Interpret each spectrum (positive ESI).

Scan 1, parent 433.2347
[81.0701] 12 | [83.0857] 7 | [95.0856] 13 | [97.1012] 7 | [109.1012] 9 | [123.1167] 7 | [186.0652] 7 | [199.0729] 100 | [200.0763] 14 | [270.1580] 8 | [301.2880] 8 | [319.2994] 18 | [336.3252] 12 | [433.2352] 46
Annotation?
Ion formula probably C24H29N6O2+. (p = 0.60). Elutes at 669 s.
Assigned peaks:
- 81.0701 C6H9+
- 83.0857 C6H11+
- 95.0856 C7H11+
- 97.1012 C7H13+
- 109.1012 C8H13+
- 123.1167 C9H15+
- 199.0729 C9H7N6+
- 433.2352 precursor

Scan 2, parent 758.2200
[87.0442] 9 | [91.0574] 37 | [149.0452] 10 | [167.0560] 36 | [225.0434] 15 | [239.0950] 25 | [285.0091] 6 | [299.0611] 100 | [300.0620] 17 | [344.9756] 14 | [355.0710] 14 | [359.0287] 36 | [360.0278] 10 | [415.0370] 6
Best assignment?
Reads as siloxane background ion. (p = 0.95). Elutes at 674 s.

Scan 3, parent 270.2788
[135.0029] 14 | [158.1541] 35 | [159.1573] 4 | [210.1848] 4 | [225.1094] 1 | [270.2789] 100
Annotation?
Likely formula C17H35NO ([M+H]+, ion C17H36NO+). (p = 0.72). Elutes at 673 s.
Candidates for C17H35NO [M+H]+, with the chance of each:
- 7-methyl-N-octyloctanamide, CCCCCCCCNC(=O)CCCCCC(C)C: 0.05
- N-octylnonanamide, CCCCCCCCNC(=O)CCCCCCCC: 0.05
- none of these: 0.90
Assigned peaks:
- 158.1541 C9H20NO+
- 270.2789 precursor

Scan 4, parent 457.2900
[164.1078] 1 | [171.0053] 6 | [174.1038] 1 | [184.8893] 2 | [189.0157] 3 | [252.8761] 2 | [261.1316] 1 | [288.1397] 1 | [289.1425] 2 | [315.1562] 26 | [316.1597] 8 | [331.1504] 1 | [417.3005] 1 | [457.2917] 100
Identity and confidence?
Likely formula C26H42O5 ([M+Na]+, ion C26H42NaO5+). (p = 0.89). Elutes at 674 s.
Candidates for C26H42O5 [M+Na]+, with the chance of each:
- CCCCCCCCCOC(=O)c1ccccc1C(=O)OCC(CCCC)CCOC: 0.11
- CCCCCCCCCOC(=O)c1ccccc1C(=O)OCCCCCCCCCO (in silico): 0.07
- none of these: 0.82
Assigned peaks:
- 189.0157 C8H6NaO4+
- 315.1562 C17H24NaO4+
- 331.1504 C17H24NaO5+
- 417.3005 C26H41O4+ loss of HNaO
- 457.2917 precursor

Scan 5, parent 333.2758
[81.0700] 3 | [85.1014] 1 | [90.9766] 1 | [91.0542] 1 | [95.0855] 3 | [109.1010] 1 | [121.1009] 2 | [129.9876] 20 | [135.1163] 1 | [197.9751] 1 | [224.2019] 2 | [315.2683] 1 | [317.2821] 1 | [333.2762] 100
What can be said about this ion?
By mass alone: 121.1009 C9H13+, 109.1010 C8H13+, 95.0855 C7H11+, 91.0542 C7H7+, 85.1014 C6H13+, 81.0700 C6H9+. No formula scored well. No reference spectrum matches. Elutes at 673 s.

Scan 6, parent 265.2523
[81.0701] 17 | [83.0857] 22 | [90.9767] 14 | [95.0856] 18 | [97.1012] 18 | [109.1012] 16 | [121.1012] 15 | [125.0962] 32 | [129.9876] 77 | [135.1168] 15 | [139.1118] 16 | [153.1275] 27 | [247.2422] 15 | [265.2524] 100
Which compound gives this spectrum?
Composition C18H33O+; not identified further. May be an in-source fragment. (p = 1.00). Elutes at 675 s.
Assigned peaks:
- 81.0701 C6H9+
- 83.0857 C6H11+
- 95.0856 C7H11+
- 97.1012 C7H13+
- 109.1012 C8H13+
- 121.1012 C9H13+
- 125.0962 C8H13O+
- 135.1168 C10H15+
- 139.1118 C9H15O+
- 153.1275 C10H17O+
- 247.2422 C18H31+ loss of H2O
- 265.2524 precursor

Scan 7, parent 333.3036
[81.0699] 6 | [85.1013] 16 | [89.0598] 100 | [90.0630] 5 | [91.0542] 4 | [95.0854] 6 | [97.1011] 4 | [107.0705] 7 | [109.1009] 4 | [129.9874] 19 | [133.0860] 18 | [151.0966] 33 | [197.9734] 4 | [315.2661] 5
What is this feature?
By mass alone: 133.0860 C6H13O3+, 107.0705 C4H11O3+, 95.0854 C7H11+, 89.0598 C4H9O2+, 85.1013 C6H13+, 81.0699 C6H9+. No formula scored well. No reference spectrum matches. Elutes at 669 s.

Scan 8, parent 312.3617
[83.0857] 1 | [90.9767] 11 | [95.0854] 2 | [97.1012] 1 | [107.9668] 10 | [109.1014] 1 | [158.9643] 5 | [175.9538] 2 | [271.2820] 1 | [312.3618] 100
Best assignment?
By mass alone: 109.1014 C8H13+, 97.1012 C7H13+, 95.0854 C7H11+, 83.0857 C6H11+. No formula scored well. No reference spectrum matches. Elutes at 675 s.

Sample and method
Mass spectrometer: Q Exactive
Study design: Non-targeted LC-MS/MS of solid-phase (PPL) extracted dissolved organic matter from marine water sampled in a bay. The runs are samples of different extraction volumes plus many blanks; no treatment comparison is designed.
This injection: run type: blank; method: positive mode
Dataset: Marine DOM Hawaii K-Bay Survey
